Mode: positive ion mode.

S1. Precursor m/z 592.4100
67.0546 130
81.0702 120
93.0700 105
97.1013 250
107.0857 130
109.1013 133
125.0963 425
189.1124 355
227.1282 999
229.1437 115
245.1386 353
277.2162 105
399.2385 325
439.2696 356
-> Low-mass fragments fit 109.1013 C8H13+, 107.0857 C8H11+, 97.1013 C7H13+, 93.0700 C7H9+, 81.0702 C6H9+, 67.0546 C5H7+. Eluted at 269 s.

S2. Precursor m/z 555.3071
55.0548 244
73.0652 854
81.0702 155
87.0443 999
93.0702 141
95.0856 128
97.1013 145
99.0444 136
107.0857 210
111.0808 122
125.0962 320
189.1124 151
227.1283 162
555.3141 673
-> Low-mass fragments fit 111.0808 C7H11O+, 107.0857 C8H11+, 99.0444 C5H7O2+, 97.1013 C7H13+, 95.0856 C7H11+, 93.0702 C7H9+, 87.0443 C4H7O2+, 81.0702 C6H9+, 73.0652 C4H9O+, 55.0548 C4H7+. Ranked ion formulas (unconfirmed): C31H43N2O7+ 0.22; C29H48O8P+ 0.21. Eluted at 269 s.

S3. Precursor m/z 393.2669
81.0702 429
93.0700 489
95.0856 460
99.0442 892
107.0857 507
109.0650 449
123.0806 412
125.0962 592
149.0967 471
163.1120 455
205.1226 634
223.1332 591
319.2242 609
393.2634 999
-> Ion formula probably C23H37O5+. Eluted at 269 s.
Fragment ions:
- 81.0702: C6H9+
- 93.0700: C7H9+
- 95.0856: C7H11+
- 99.0442: C5H7O2+
- 107.0857: C8H11+
- 109.0650: C7H9O+
- 149.0967: C10H13O+
- 163.1120: C11H15O+
- 205.1226: C13H17O2+
- 223.1332: C13H19O3+
- 393.2634: C23H37O5+ precursor

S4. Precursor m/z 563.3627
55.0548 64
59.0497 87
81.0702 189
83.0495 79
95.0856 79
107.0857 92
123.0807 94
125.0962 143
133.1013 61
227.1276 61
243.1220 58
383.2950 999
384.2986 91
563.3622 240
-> Low-mass fragments fit 107.0857 C8H11+, 95.0856 C7H11+, 83.0495 C5H7O+, 81.0702 C6H9+, 59.0497 C3H7O+, 55.0548 C4H7+. Eluted at 270 s.

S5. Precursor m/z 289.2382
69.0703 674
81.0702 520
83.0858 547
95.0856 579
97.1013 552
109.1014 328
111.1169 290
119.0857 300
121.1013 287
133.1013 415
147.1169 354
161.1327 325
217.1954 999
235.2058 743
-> Ion C16H33O4+, likely [M+H]+ of C16H32O4; structure open. Likely class: Fatty Acyls. Eluted at 270 s.
Possible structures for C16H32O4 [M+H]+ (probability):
- 10,16-dihydroxyhexadecanoic acid, O=C(O)CCCCCCCCC(O)CCCCCCO, p=0.13
- 9,16-dihydroxy-palmitic acid, O=C(O)CCCCCCCC(O)CCCCCCCO, p=0.05
- 11,16-dihydroxyhexadecanoic acid, O=C(O)CCCCCCCCCC(O)CCCCCO, p=0.03
- none of these, p=0.79
Fragment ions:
- 69.0703: C5H9+
- 81.0702: C6H9+
- 83.0858: C6H11+
- 95.0856: C7H11+
- 97.1013: C7H13+
- 109.1014: C8H13+
- 111.1169: C8H15+
- 119.0857: C9H11+
- 147.1169: C11H15+
- 217.1954: C16H25+ (loss of H8O4)
- 235.2058: C16H27O+ (loss of 3 H2O)

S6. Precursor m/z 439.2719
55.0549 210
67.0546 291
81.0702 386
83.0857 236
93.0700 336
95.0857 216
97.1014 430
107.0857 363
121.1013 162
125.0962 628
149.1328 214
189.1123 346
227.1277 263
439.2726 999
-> Ion formula probably C24H39O7+. Eluted at 270 s.
Fragment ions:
- 55.0549: C4H7+
- 67.0546: C5H7+
- 81.0702: C6H9+
- 83.0857: C6H11+
- 93.0700: C7H9+
- 95.0857: C7H11+
- 97.1014: C7H13+
- 107.0857: C8H11+
- 149.1328: C11H17+
- 189.1123: C9H17O4+
- 227.1277: C12H19O4+
- 439.2726: C24H39O7+ precursor

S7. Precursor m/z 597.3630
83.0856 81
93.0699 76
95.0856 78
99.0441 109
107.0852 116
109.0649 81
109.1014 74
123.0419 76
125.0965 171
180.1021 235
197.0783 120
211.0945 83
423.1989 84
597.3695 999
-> Tentatively Stercobilinogen, CCC1C(=O)NC(Cc2[nH]c(Cc3[nH]c(CC4NC(=O)C(C)C4CC)c(C)c3CCC(=O)O)c(CCC(=O)O)c2C)C1C (C33H48N4O6, [M+H]+). A better scan would help confirm this. Eluted at 271 s.
Possible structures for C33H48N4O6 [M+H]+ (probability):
- Stercobilinogen, CCC1C(=O)NC(Cc2[nH]c(Cc3[nH]c(CC4NC(=O)C(C)C4CC)c(C)c3CCC(=O)O)c(CCC(=O)O)c2C)C1C, p=0.66
- none of these, p=0.34
Fragment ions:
- 83.0856: C6H11+
- 93.0699: C7H9+
- 95.0856: C7H11+
- 99.0441: C5H7O2+
- 107.0852: C8H11+
- 109.0649: C7H9O+
- 109.1014: C8H13+
- 180.1021: C10H14NO2+
- 211.0945: C9H13N3O3+•
- 597.3695: C33H49N4O6+ precursor

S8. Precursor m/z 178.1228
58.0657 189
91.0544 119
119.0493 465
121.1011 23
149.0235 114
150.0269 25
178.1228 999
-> Ion C11H16NO+, likely [M]+ of C11H16NO; structure open. Eluted at 271 s.
Possible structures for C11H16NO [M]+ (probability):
- (2-formylphenyl)methyl-trimethylazanium, C[N+](C)(C)Cc1ccccc1C=O, p=0.30
- (3-formylphenyl)methyl-trimethylazanium, C[N+](C)(C)Cc1cccc(C=O)c1, p=0.25
- trimethyl(phenacyl)azanium, C[N+](C)(C)CC(=O)c1ccccc1, p=0.09
- none of these, p=0.36
Fragment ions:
- 58.0657: C3H8N+
- 91.0544: C7H7+ (loss of C4H9NO)
- 119.0493: C8H7O+ (loss of C3H9N)
- 178.1228: C11H16NO+ precursor

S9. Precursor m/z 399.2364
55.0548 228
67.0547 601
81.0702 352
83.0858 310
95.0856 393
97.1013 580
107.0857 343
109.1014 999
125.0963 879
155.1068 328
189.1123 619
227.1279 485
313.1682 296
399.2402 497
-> Ion formula probably C21H35O7+. A better scan would help confirm this. Eluted at 271 s.
Fragment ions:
- 55.0548: C4H7+
- 67.0547: C5H7+
- 81.0702: C6H9+
- 83.0858: C6H11+
- 95.0856: C7H11+
- 97.1013: C7H13+
- 107.0857: C8H11+
- 109.1014: C8H13+
- 155.1068: C9H15O2+
- 189.1123: C9H17O4+
- 227.1279: C12H19O4+
- 399.2402: C21H35O7+ precursor

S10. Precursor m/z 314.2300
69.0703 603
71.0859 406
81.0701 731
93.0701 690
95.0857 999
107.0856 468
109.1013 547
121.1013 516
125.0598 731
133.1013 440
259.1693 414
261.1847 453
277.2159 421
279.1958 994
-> Ion formula probably C17H32NO4+. Eluted at 271 s.
Fragment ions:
- 69.0703: C5H9+
- 71.0859: C5H11+
- 81.0701: C6H9+
- 93.0701: C7H9+
- 95.0857: C7H11+
- 107.0856: C8H11+
- 109.1013: C8H13+
- 125.0598: C7H9O2+
- 261.1847: C17H25O2+ (loss of 2 H2O + NH3)
- 279.1958: C17H27O3+ (loss of H2O + NH3)

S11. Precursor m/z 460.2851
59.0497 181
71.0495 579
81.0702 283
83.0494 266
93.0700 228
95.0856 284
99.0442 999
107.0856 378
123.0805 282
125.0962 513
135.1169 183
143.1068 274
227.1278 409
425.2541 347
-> Low-mass fragments fit 135.1169 C10H15+, 107.0856 C8H11+, 95.0856 C7H11+, 93.0700 C7H9+, 83.0494 C5H7O+, 81.0702 C6H9+, 71.0495 C4H7O+, 59.0497 C3H7O+. Eluted at 271 s.

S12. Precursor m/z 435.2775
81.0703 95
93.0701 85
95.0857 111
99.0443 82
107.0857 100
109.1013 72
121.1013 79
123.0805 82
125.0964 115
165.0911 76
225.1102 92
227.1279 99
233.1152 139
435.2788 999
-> Low-mass fragments fit 109.1013 C8H13+, 107.0857 C8H11+, 95.0857 C7H11+, 93.0701 C7H9+, 81.0703 C6H9+. Eluted at 272 s.

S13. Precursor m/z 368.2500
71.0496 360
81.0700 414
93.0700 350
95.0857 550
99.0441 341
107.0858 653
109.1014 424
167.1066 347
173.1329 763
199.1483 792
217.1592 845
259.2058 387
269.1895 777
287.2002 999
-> Low-mass fragments fit 109.1014 C8H13+, 107.0858 C8H11+, 95.0857 C7H11+, 93.0700 C7H9+, 81.0700 C6H9+, 71.0496 C4H7O+. Eluted at 272 s.

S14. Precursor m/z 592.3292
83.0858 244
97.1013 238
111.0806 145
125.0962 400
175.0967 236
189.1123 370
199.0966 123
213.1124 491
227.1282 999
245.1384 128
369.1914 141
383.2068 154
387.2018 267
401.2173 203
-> Ion formula probably C28H50NO12+. Eluted at 272 s.
Fragment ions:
- 83.0858: C6H11+
- 97.1013: C7H13+
- 111.0806: C7H11O+
- 175.0967: C8H15O4+
- 189.1123: C9H17O4+
- 199.0966: C10H15O4+
- 213.1124: C11H17O4+
- 227.1282: C12H19O4+
- 245.1384: C12H21O5+
- 369.1914: C19H29O7+
- 383.2068: C20H31O7+
- 387.2018: C19H31O8+
- 401.2173: C20H33O8+

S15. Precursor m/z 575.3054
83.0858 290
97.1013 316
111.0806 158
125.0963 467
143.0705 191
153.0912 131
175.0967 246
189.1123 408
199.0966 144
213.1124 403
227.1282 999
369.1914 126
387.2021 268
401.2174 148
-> Ion formula probably C28H47O12+. Eluted at 273 s.
Fragment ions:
- 83.0858: C6H11+
- 97.1013: C7H13+
- 111.0806: C7H11O+
- 143.0705: C7H11O3+
- 153.0912: C9H13O2+
- 175.0967: C8H15O4+
- 189.1123: C9H17O4+
- 199.0966: C10H15O4+
- 213.1124: C11H17O4+
- 227.1282: C12H19O4+
- 369.1914: C19H29O7+
- 387.2021: C19H31O8+
- 401.2174: C20H33O8+

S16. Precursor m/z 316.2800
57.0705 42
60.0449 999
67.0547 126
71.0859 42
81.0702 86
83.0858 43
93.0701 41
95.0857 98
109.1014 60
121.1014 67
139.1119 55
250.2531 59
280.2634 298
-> Low-mass fragments fit 109.1014 C8H13+, 95.0857 C7H11+, 81.0702 C6H9+, 67.0547 C5H7+, 60.0449 C2H6NO+. Eluted at 273 s.

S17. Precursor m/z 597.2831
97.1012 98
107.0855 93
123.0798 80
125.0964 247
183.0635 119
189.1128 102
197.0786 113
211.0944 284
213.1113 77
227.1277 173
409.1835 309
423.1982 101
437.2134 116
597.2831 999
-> Low-mass fragments fit 107.0855 C8H11+, 97.1012 C7H13+. Eluted at 274 s.

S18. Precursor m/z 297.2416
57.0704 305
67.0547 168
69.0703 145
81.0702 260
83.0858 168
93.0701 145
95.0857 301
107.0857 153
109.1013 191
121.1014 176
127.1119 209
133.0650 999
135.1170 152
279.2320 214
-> Composition C18H33O3+; not identified further. A better scan would help confirm this. Eluted at 274 s.
Fragment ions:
- 57.0704: C4H9+
- 67.0547: C5H7+
- 69.0703: C5H9+
- 81.0702: C6H9+
- 83.0858: C6H11+
- 93.0701: C7H9+
- 95.0857: C7H11+
- 107.0857: C8H11+
- 109.1013: C8H13+
- 127.1119: C8H15O+
- 133.0650: C9H9O+
- 135.1170: C10H15+
- 279.2320: C18H31O2+ (loss of H2O)

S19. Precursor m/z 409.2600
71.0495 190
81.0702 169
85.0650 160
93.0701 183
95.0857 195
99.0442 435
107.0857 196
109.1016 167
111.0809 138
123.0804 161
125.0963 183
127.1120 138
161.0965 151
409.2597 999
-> Ranked ion formulas (unconfirmed): C23H37O6+ 0.57; C24H33N4O2+ 0.13. Top candidate: [M+H]+ of C23H36O6. If C23H37O6+: assigned ions: 161.0965 C11H13O+, 127.1120 C8H15O+, 111.0809 C7H11O+, 109.1016 C8H13+, 107.0857 C8H11+, 99.0442 C5H7O2+, 95.0857 C7H11+, 93.0701 C7H9+, 85.0650 C5H9O+, 81.0702 C6H9+, 71.0495 C4H7O+. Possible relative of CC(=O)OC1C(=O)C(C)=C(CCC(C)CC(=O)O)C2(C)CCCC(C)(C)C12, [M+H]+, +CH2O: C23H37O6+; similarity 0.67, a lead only. Eluted at 274 s.

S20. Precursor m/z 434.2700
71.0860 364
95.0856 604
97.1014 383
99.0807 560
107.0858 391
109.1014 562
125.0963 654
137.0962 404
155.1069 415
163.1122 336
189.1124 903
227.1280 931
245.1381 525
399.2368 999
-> Low-mass fragments fit 163.1122 C11H15O+, 109.1014 C8H13+, 107.0858 C8H11+, 97.1014 C7H13+, 95.0856 C7H11+, 71.0860 C5H11+. Eluted at 275 s.

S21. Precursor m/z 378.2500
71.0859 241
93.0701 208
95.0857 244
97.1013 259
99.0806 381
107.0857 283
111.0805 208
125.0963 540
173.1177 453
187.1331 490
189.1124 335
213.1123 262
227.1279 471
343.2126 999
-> Ion formula probably C18H36NO7+. Eluted at 275 s.
Fragment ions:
- 71.0859: C5H11+
- 93.0701: C7H9+
- 95.0857: C7H11+
- 97.1013: C7H13+
- 99.0806: C6H11O+
- 107.0857: C8H11+
- 111.0805: C7H11O+
- 173.1177: C9H17O3+
- 187.1331: C10H19O3+
- 189.1124: C9H17O4+
- 343.2126: C18H31O6+ (loss of H2O + NH3)

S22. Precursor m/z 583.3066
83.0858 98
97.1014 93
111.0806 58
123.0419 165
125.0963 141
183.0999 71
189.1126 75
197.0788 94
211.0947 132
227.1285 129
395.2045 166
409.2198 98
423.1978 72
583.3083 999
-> Ion formula probably C28H48NaO11+. Eluted at 275 s.
Fragment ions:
- 83.0858: C6H11+
- 97.1014: C7H13+
- 111.0806: C7H11O+
- 123.0419: C5H8NaO2+
- 183.0999: C8H16NaO3+
- 189.1126: C9H17O4+
- 197.0788: C8H14NaO4+
- 211.0947: C9H16NaO4+
- 227.1285: C12H19O4+
- 395.2045: C19H32NaO7+
- 409.2198: C20H34NaO7+
- 423.1978: C20H32NaO8+
- 583.3083: C28H48NaO11+ precursor

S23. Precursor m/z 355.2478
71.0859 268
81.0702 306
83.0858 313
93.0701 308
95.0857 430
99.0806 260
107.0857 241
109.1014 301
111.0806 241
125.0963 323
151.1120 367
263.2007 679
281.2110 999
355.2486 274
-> Ion C20H35O5+, likely [M+H]+ of C20H34O5; structure open. Eluted at 276 s.
Fragment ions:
- 71.0859: C5H11+
- 81.0702: C6H9+
- 83.0858: C6H11+
- 93.0701: C7H9+
- 95.0857: C7H11+
- 99.0806: C6H11O+
- 107.0857: C8H11+
- 109.1014: C8H13+
- 111.0806: C7H11O+
- 151.1120: C10H15O+
- 263.2007: C17H27O2+ (loss of C3H8O3)
- 281.2110: C17H29O3+ (loss of C3H6O2)
- 355.2486: C20H35O5+ precursor

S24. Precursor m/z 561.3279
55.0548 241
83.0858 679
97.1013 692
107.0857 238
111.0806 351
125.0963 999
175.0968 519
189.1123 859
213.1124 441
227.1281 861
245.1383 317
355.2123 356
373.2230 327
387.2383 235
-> Ion formula probably C28H49O11+. Eluted at 276 s.
Fragment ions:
- 55.0548: C4H7+
- 83.0858: C6H11+
- 97.1013: C7H13+
- 107.0857: C8H11+
- 111.0806: C7H11O+
- 175.0968: C8H15O4+
- 189.1123: C9H17O4+
- 213.1124: C11H17O4+
- 227.1281: C12H19O4+
- 245.1383: C12H21O5+
- 355.2123: C19H31O6+
- 373.2230: C19H33O7+
- 387.2383: C20H35O7+

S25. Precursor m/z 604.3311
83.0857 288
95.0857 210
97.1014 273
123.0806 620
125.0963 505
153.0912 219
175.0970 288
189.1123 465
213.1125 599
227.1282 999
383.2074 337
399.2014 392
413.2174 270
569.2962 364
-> Mass differences fit H2O + NH3 to 569.2962. Low-mass fragments fit 97.1014 C7H13+, 95.0857 C7H11+, 83.0857 C6H11+. Ranked ion formulas (unconfirmed): C29H50NO12+ 0.20. Eluted at 276 s.

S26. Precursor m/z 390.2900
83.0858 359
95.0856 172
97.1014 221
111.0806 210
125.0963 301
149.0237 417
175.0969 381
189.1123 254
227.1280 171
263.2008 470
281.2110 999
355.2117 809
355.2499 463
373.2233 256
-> Low-mass fragments fit 97.1014 C7H13+, 95.0856 C7H11+, 83.0858 C6H11+. Eluted at 277 s.

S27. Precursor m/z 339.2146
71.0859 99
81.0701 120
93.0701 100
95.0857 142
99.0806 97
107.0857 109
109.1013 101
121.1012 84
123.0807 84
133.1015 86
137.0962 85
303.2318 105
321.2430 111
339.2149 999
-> Ion formula probably C19H31O5+. A better scan would help confirm this. Eluted at 277 s.
Fragment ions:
- 71.0859: C5H11+
- 81.0701: C6H9+
- 93.0701: C7H9+
- 95.0857: C7H11+
- 99.0806: C6H11O+
- 107.0857: C8H11+
- 109.1013: C8H13+
- 137.0962: C9H13O+
- 339.2149: C19H31O5+ precursor

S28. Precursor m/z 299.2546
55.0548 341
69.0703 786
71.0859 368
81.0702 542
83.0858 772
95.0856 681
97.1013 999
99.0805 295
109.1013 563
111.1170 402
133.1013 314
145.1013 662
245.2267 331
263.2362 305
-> Low-mass fragments fit 97.1013 C7H13+, 95.0856 C7H11+, 83.0858 C6H11+, 81.0702 C6H9+, 71.0859 C5H11+, 69.0703 C5H9+, 55.0548 C4H7+. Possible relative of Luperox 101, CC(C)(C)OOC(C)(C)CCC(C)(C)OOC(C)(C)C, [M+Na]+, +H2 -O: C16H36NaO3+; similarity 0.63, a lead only. Eluted at 278 s.

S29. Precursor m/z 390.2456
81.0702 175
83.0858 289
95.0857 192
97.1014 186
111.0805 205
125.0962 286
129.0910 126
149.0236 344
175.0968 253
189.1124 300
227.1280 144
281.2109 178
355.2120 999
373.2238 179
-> Low-mass fragments fit 97.1014 C7H13+, 95.0857 C7H11+, 83.0858 C6H11+, 81.0702 C6H9+. Eluted at 278 s.

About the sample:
Organism or sample type: Homo sapiens
Instrument: Q Exactive
Study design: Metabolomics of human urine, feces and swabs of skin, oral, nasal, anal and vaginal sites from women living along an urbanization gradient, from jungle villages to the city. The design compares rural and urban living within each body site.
Extract: ethanol-water (9:1)
Clinical group: healthy
Material: vagina
Method: C18 positive ESI, Q Exactive
Study: Amerindians UrbanizationGradient
MassIVE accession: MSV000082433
